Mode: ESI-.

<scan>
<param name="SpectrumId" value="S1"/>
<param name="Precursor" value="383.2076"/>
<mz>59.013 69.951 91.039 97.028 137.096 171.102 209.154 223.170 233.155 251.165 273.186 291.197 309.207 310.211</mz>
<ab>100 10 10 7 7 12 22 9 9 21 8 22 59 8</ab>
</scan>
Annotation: C20H31O7-; most likely C20H32O7 as [M-H]-. No structure assigned. Collision energy 27.5.

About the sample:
Organism listed for the study: Cucurbita moschata
Mass spectrometer: Q Exactive
Project: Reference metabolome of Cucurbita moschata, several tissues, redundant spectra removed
